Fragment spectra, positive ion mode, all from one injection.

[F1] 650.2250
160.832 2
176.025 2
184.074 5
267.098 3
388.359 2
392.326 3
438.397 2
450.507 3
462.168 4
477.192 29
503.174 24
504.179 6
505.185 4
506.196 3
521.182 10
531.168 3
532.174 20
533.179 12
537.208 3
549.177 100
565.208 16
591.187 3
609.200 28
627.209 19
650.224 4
Losses from the precursor: C5H7NO3 to 521.182. tR 10.8 min.

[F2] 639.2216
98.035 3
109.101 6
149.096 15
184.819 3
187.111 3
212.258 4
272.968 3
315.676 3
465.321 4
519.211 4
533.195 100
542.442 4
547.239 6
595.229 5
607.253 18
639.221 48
Small ions: 149.096 C10H13O+, 109.101 C8H13+. tR 11.0 min.

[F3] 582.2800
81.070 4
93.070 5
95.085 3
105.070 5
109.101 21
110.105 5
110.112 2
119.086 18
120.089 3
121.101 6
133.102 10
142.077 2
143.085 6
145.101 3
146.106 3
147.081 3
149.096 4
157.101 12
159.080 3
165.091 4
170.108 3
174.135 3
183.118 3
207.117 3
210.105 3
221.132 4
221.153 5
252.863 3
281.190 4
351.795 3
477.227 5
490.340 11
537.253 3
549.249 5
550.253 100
Losses from the precursor: CH4O to 550.253. Small ions: 157.101 C12H13+, 143.085 C11H11+, 133.102 C10H13+, 121.101 C9H13+, 119.086 C9H11+, 109.101 C8H13+, 93.070 C7H9+. tR 10.8 min.

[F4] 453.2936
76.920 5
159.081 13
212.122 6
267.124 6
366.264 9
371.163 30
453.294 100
Composition C22H42N2NaO6+; not identified further. A better scan would help confirm this. tR 10.3 min.

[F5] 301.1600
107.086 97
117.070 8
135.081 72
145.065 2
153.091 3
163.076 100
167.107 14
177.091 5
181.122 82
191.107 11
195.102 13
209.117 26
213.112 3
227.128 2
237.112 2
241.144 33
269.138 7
Best ion formula, uncertain: C14H18N7O+. What was isolated is the M+1 isotope of that ion. tR 9.4 min.

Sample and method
Source given for the study: environmental samples
Mass spectrometer: Q Exactive
This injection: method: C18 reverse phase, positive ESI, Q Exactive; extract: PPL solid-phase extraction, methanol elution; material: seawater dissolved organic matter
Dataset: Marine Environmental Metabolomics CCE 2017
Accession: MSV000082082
